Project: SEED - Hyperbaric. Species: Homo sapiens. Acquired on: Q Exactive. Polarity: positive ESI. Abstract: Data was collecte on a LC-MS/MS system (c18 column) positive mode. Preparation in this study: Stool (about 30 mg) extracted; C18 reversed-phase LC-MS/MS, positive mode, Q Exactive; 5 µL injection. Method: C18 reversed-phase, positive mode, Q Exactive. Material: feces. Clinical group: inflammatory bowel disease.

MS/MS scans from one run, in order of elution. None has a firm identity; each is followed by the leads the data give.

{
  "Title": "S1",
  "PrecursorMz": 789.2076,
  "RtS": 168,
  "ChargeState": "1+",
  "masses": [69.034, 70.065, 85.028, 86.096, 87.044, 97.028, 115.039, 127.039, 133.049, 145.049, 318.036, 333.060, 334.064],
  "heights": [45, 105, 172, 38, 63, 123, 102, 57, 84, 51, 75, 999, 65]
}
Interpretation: Fragments with one fitting formula: 127.039 C6H7O3+, 115.039 C5H7O3+, 97.028 C5H5O2+, 87.044 C4H7O2+, 85.028 C4H5O2+, 70.065 C4H8N+. No confident formula. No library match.

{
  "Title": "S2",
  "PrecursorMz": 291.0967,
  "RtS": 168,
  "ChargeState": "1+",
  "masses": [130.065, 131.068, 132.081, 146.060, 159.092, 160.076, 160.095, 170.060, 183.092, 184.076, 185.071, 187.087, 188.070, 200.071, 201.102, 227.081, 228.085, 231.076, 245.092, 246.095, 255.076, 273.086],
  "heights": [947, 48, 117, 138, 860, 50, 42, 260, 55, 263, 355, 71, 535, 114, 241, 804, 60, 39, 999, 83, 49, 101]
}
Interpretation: Tentatively Malonyltryptophan, O=C(O)CC(=O)NC(Cc1c[nH]c2ccccc12)C(=O)O (C14H14N2O5, [M+H]+). Likely class: Carboxylic acids and derivatives. Confidence 0.68.
Fragment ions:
- 130.065 C9H8N+ (C5H7NO5 lost)
- 132.081 C9H10N+ (C5H5NO5 lost)
- 146.060 C9H8NO+ (C5H7NO4 lost)
- 159.092 C10H11N2+ (C4H4O5 lost)
- 160.076 C10H10NO+ (C4H5NO4 lost)
- 170.060 C11H8NO+ (C3H7NO4 lost)
- 183.092 C12H11N2+ (C2H4O5 lost)
- 184.076 C12H10NO+ (C2H5NO4 lost)
- 185.071 C11H9N2O+ (C3H6O4 lost)
- 187.087 C11H11N2O+ (C3H4O4 lost)
- 188.070 C11H10NO2+ (C3H5NO3 lost)
- 200.071 C12H10NO2+ (C2H5NO3 lost)
- 201.102 C12H13N2O+ (C2H2O4 lost)
- 227.081 C13H11N2O2+ (CH2O2 + H2O lost)
- 245.092 C13H13N2O3+ (CH2O2 lost)
- 255.076 C14H11N2O3+ (2 H2O lost)
- 273.086 C14H13N2O4+ (H2O lost)
Chance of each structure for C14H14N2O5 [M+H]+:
- Malonyltryptophan, O=C(O)CC(=O)NC(Cc1c[nH]c2ccccc12)C(=O)O, p=0.68
- something else, p=0.32

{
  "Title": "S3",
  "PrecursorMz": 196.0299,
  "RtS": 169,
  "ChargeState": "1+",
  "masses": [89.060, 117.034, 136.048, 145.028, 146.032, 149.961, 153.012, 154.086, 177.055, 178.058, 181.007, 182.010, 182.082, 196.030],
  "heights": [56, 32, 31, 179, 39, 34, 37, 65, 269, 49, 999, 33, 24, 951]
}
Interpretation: No confident formula. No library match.

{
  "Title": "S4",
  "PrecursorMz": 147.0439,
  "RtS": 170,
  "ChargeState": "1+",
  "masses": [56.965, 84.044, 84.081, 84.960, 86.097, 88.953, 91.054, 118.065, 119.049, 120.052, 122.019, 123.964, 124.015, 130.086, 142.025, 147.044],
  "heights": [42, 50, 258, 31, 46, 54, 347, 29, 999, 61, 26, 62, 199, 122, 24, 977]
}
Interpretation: Mass differences fit CO to 119.049. Fragments with one fitting formula: 91.054 C7H7+, 84.081 C5H10N+. Commonly read as 91.054 (benzyl or tropylium), 84.081 (lysine or pipecolate immonium), though other structures fit. No confident formula. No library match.

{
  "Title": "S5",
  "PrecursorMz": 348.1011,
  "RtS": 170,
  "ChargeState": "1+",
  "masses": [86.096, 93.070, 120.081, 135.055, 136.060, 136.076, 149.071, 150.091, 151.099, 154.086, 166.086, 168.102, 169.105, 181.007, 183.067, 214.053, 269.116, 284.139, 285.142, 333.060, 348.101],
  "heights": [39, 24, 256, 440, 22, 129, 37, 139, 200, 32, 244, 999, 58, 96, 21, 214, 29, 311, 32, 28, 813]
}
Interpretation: Tentatively COc1c(C)cnc(CS(=O)(=O)c2nc3ccc(O)cc3[nH]2)c1C (C16H17N3O4S, [M+H]+). Likely class: Benzimidazoles. Confidence 0.55.
Fragment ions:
- 120.081 C8H10N+
- 135.055 C7H7N2O+
- 136.076 C8H10NO+
- 150.091 C9H12NO+ (C7H6N2O3S lost)
- 151.099 C9H13NO+•
- 166.086 C9H12NO2+ (C7H6N2O2S lost)
- 168.102 C9H14NO2+ (C7H4N2O2S lost)
- 181.007 C7H5N2O2S+ (C9H13NO2 lost)
- 214.053 C9H12NO3S+ (C7H6N2O lost)
- 284.139 C16H18N3O2+ (O2S lost)
- 348.101 C16H18N3O4S+ (precursor)
Chance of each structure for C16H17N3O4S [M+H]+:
- COc1c(C)cnc(CS(=O)(=O)c2nc3ccc(O)cc3[nH]2)c1C, p=0.55
- something else, p=0.45

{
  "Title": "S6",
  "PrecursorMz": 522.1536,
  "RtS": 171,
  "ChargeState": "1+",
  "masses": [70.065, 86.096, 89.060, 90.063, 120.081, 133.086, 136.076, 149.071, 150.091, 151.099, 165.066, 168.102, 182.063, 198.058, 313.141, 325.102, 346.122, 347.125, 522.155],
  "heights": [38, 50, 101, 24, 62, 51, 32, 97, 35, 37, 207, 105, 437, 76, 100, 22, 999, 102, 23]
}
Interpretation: C23H28N3O9S+; most likely C23H27N3O9S as [M+H]+. No structure assigned. Likely class: Organooxygen compounds. Confidence 0.75.
Fragment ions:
- 86.096 C5H12N+
- 89.060 C4H9O2+
- 120.081 C8H10N+
- 133.086 C6H13O3+
- 149.071 C8H9N2O+
- 165.066 C8H9N2O2+
- 168.102 C9H14NO2+
- 182.063 C9H12NOS+
- 198.058 C9H12NO2S+
- 313.141 C17H19N3O3+•
- 346.122 C17H20N3O3S+ (C6H8O6 lost)
- 522.155 C23H28N3O9S+ (precursor)

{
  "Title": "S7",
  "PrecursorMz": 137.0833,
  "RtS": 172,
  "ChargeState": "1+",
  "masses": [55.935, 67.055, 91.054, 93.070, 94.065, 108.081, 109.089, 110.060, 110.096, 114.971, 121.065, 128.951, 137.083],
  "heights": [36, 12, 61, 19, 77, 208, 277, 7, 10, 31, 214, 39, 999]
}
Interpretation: Mass differences fit CO to 109.089. Fragments with one fitting formula: 121.065 C8H9O+, 108.081 C7H10N+, 94.065 C6H8N+, 93.070 C7H9+, 91.054 C7H7+. Commonly read as 91.054 (benzyl or tropylium), though other structures fit. No confident formula. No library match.

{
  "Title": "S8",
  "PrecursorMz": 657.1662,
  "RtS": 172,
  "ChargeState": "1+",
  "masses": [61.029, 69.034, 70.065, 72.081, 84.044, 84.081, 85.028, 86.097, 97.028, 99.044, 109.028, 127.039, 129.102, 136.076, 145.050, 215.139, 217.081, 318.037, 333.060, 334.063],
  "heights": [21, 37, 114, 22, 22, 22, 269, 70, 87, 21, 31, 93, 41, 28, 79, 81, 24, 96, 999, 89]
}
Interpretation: Mass differences fit C12H20O10 to 333.060. Fragments with one fitting formula: 145.050 C6H9O4+, 127.039 C6H7O3+, 97.028 C5H5O2+, 86.097 C5H12N+, 85.028 C4H5O2+, 70.065 C4H8N+. No confident formula. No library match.

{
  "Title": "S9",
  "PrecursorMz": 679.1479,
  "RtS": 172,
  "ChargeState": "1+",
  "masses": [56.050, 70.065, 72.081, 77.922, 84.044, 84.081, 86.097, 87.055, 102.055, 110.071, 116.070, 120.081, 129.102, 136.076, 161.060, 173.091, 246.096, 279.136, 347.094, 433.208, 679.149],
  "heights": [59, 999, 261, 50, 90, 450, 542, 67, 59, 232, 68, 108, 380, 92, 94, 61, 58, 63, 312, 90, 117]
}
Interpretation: Fragments with one fitting formula: 173.091 C7H13N2O3+, 136.076 C8H10NO+, 129.102 C6H13N2O+, 120.081 C8H10N+, 116.070 C5H10NO2+, 110.071 C5H8N3+, 102.055 C4H8NO2+, 87.055 C3H7N2O+, 86.097 C5H12N+, 84.081 C5H10N+, 84.044 C4H6NO+, 72.081 C4H10N+, 70.065 C4H8N+, 56.050 C3H6N+. Commonly read as 110.071 (histidine immonium), 86.097 (leucine or isoleucine immonium), 84.081 (lysine or pipecolate immonium), though other structures fit. No confident formula. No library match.

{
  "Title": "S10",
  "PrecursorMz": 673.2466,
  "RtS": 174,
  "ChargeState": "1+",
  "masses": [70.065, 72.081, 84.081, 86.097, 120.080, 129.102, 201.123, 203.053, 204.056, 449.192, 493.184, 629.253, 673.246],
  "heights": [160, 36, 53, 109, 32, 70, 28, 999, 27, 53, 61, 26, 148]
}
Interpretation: Fragments with one fitting formula: 129.102 C6H13N2O+, 86.097 C5H12N+, 84.081 C5H10N+, 70.065 C4H8N+. Commonly read as 70.065 (proline immonium), though other structures fit. No confident formula. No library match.

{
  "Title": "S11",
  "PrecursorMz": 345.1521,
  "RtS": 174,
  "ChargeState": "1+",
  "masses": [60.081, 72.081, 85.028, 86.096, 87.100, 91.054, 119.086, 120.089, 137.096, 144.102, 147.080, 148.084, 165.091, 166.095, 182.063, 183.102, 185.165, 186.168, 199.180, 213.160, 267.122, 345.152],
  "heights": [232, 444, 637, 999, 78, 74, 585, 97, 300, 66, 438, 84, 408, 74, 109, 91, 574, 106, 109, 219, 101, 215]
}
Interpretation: Fragments with one fitting formula: 144.102 C7H14NO2+, 137.096 C9H13O+, 119.086 C9H11+, 91.054 C7H7+, 86.096 C5H12N+, 85.028 C4H5O2+, 72.081 C4H10N+, 60.081 C3H10N+. Commonly read as 86.096 (leucine or isoleucine immonium), 85.028 (the acylcarnitine marker), though other structures fit. No confident formula. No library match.

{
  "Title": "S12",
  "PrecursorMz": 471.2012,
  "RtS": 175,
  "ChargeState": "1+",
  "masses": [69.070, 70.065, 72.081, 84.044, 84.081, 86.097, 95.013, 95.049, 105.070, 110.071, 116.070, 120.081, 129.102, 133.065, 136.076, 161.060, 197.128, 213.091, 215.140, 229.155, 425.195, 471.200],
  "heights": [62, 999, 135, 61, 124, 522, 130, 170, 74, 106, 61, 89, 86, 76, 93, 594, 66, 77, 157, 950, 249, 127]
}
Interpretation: Mass differences fit CH2O2 to 425.195. Fragments with one fitting formula: 136.076 C8H10NO+, 129.102 C6H13N2O+, 120.081 C8H10N+, 116.070 C5H10NO2+, 110.071 C5H8N3+, 105.070 C8H9+, 95.049 C6H7O+, 95.013 C5H3O2+, 86.097 C5H12N+, 84.081 C5H10N+, 84.044 C4H6NO+, 72.081 C4H10N+, 70.065 C4H8N+, 69.070 C5H9+. Commonly read as 86.097 (leucine or isoleucine immonium), 70.065 (proline immonium), though other structures fit. Formula candidates: C19H31N6O6S+ (100% of fragment height). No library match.

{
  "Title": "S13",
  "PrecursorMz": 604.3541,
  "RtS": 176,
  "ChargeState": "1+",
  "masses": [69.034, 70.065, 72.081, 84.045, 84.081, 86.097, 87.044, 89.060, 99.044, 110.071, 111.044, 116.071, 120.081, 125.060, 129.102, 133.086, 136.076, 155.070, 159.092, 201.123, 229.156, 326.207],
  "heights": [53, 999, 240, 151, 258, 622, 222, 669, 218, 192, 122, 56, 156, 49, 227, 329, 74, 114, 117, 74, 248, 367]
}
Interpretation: Tentative composition C26H54NO14+. Confidence 0.81.
Fragment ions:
- 69.034 C4H5O+
- 87.044 C4H7O2+
- 89.060 C4H9O2+
- 99.044 C5H7O2+
- 111.044 C6H7O2+
- 125.060 C7H9O2+
- 133.086 C6H13O3+
- 155.070 C8H11O3+

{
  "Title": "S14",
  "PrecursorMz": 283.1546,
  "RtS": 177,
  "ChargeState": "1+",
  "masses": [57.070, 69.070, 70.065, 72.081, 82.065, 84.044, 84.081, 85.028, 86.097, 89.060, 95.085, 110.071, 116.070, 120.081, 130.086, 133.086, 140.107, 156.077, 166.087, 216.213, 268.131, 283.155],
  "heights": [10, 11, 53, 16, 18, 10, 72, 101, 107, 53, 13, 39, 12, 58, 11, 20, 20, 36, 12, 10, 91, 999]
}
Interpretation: Fragments with one fitting formula: 133.086 C6H13O3+, 130.086 C6H12NO2+, 120.081 C8H10N+, 116.070 C5H10NO2+, 110.071 C5H8N3+, 95.085 C7H11+, 89.060 C4H9O2+, 86.097 C5H12N+, 85.028 C4H5O2+, 84.081 C5H10N+, 84.044 C4H6NO+, 82.065 C5H8N+, 72.081 C4H10N+, 70.065 C4H8N+, 69.070 C5H9+, 57.070 C4H9+. Commonly read as 133.086 (polyethylene glycol unit), 120.081 (phenylalanine immonium), 110.071 (histidine immonium), though other structures fit. No confident formula. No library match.

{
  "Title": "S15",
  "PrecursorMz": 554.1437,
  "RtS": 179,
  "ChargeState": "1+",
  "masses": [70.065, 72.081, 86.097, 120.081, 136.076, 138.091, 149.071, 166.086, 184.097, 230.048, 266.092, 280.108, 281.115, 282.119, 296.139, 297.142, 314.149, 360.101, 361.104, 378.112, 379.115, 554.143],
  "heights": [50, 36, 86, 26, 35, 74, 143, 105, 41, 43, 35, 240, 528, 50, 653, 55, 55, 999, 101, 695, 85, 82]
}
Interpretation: C23H28N3O11S+; most likely C23H27N3O11S as [M+H]+. No structure assigned. Likely class: Benzimidazoles. Confidence 0.76.
Fragment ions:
- 70.065 C4H8N+
- 86.097 C5H12N+
- 138.091 C8H12NO+
- 149.071 C8H9N2O+
- 166.086 C9H12NO2+
- 184.097 C9H14NO3+
- 230.048 C9H12NO4S+
- 280.108 C16H14N3O2+
- 281.115 C16H15N3O2+•
- 296.139 C17H18N3O2+
- 314.149 C17H20N3O3+
- 360.101 C17H18N3O4S+ (C6H10O7 lost)
- 378.112 C17H20N3O5S+ (C6H8O6 lost)
- 554.143 C23H28N3O11S+ (precursor)

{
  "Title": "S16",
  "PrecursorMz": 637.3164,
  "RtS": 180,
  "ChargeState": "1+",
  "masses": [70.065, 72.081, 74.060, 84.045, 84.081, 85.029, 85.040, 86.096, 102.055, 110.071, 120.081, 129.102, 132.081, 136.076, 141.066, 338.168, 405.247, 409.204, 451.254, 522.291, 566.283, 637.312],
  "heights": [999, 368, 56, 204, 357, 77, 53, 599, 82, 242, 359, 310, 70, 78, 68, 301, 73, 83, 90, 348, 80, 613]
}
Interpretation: Fragments with one fitting formula: 141.066 C6H9N2O2+, 136.076 C8H10NO+, 132.081 C9H10N+, 129.102 C6H13N2O+, 120.081 C8H10N+, 110.071 C5H8N3+, 102.055 C4H8NO2+, 86.096 C5H12N+, 85.040 C3H5N2O+, 85.029 C4H5O2+, 84.081 C5H10N+, 84.045 C4H6NO+, 74.060 C3H8NO+, 72.081 C4H10N+, 70.065 C4H8N+. Commonly read as 120.081 (phenylalanine immonium), 110.071 (histidine immonium), 86.096 (leucine or isoleucine immonium), though other structures fit. No confident formula. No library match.

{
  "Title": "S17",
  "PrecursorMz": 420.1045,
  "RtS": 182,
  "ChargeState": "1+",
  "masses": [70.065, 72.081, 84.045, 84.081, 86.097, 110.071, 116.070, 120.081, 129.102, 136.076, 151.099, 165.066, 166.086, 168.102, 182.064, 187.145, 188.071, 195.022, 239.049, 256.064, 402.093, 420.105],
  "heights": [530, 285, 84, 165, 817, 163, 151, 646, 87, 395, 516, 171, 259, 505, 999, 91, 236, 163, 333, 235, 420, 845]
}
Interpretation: Tentative composition C19H22N3O4S2+. Confidence 0.67.
Fragment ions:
- 70.065 C4H8N+
- 72.081 C4H10N+
- 84.045 C4H6NO+
- 84.081 C5H10N+
- 86.097 C5H12N+
- 110.071 C5H8N3+
- 116.070 C5H10NO2+
- 120.081 C8H10N+
- 129.102 C6H13N2O+
- 136.076 C8H10NO+
- 151.099 C9H13NO+•
- 165.066 C8H9N2O2+
- 166.086 C9H12NO2+
- 168.102 C9H14NO2+
- 182.064 C9H12NOS+
- 188.071 C11H10NO2+
- 256.064 C11H14NO4S+ (C8H8N2S lost)
- 402.093 C19H20N3O3S2+ (H2O lost)
- 420.105 C19H22N3O4S2+ (precursor)

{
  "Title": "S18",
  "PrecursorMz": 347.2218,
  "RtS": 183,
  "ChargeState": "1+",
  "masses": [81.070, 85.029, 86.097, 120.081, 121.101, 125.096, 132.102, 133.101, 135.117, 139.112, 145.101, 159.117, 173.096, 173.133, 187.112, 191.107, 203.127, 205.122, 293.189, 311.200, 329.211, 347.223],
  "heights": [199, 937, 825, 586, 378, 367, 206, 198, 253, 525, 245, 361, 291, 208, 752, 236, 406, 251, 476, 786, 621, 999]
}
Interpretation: Mass differences fit H2O to 329.211, 2 H2O to 311.200, 3 H2O to 293.189. Fragments with one fitting formula: 173.133 C13H17+, 159.117 C12H15+, 145.101 C11H13+, 139.112 C9H15O+, 135.117 C10H15+, 133.101 C10H13+, 132.102 C6H14NO2+, 125.096 C8H13O+, 121.101 C9H13+, 120.081 C8H10N+, 86.097 C5H12N+, 85.029 C4H5O2+, 81.070 C6H9+. Commonly read as 120.081 (phenylalanine immonium), 86.097 (leucine or isoleucine immonium), though other structures fit. No confident formula. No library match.

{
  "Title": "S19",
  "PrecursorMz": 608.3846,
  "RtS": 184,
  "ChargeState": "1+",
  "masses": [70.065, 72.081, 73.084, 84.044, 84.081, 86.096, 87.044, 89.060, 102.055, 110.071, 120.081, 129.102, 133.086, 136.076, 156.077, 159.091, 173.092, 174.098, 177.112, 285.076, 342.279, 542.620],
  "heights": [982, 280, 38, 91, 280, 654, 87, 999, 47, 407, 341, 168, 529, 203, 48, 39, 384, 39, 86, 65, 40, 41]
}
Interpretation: Tentative composition C26H58NO14+. Confidence 0.78.
Fragment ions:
- 87.044 C4H7O2+
- 89.060 C4H9O2+
- 133.086 C6H13O3+
- 177.112 C8H17O4+

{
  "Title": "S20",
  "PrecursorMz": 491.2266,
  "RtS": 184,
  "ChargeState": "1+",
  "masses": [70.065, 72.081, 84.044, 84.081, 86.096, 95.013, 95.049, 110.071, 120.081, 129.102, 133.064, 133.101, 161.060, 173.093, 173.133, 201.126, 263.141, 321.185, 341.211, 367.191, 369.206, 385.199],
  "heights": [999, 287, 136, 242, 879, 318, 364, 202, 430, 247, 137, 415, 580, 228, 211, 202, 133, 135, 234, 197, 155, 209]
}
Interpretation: Tentative composition C19H35N6O7S+. The call may need more than this one scan. Confidence 0.55.
Fragment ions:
- 70.065 C4H8N+
- 72.081 C4H10N+
- 84.044 C4H6NO+
- 84.081 C5H10N+
- 86.096 C5H12N+
- 95.013 C5H3O2+
- 95.049 C6H7O+
- 110.071 C5H8N3+
- 120.081 C8H10N+
- 129.102 C6H13N2O+
- 133.064 C9H9O+
- 133.101 C10H13+
- 173.093 C7H13N2O3+
- 173.133 C13H17+
- 201.126 C12H15N3+•
Chance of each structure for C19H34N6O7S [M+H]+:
- CSCCC(NC(=O)CNC(=O)C(N)C(C)C)C(=O)NCC(=O)NC(CCC(N)=O)C(=O)O, p=0.07
- CSCCC(NC(=O)C(NC(=O)CN)C(C)C)C(=O)NCC(=O)NC(CCC(N)=O)C(=O)O (in silico), p=0.04
- something else, p=0.89

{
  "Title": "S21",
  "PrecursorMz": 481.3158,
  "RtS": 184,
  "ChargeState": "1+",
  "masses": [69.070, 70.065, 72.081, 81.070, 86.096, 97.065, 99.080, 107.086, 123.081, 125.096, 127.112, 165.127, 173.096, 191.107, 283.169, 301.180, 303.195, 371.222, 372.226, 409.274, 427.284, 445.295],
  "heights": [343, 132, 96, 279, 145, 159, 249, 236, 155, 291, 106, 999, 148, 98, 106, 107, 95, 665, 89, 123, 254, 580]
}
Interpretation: Mass differences fit 2 H2O to 445.295, 3 H2O to 427.284. Fragments with one fitting formula: 165.127 C11H17O+, 127.112 C8H15O+, 125.096 C8H13O+, 123.081 C8H11O+, 107.086 C8H11+, 99.080 C6H11O+, 97.065 C6H9O+, 86.096 C5H12N+, 81.070 C6H9+, 72.081 C4H10N+, 70.065 C4H8N+, 69.070 C5H9+. No confident formula. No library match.

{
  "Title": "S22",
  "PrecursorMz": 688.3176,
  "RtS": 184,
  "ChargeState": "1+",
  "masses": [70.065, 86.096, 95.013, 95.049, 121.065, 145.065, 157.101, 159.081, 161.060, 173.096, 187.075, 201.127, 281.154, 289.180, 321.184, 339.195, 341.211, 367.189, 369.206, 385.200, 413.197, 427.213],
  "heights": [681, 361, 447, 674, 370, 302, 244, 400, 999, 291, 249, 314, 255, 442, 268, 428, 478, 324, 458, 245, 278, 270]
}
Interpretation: Formula candidates: C32H50NO15+ (92% of fragment height). Under C32H50NO15+: fragment formulas: 385.200 C23H29O5+, 369.206 C23H29O4+, 367.189 C23H27O4+, 341.211 C22H29O3+, 339.195 C22H27O3+, 321.184 C22H25O2+, 289.180 C18H25O3+, 281.154 C19H21O2+, 201.127 C14H17O+, 187.075 C12H11O2+, 173.096 C12H13O+, 161.060 C10H9O2+, 159.081 C11H11O+, 157.101 C12H13+, 145.065 C10H9O+, 121.065 C8H9O+, 95.049 C6H7O+, 95.013 C5H3O2+. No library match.
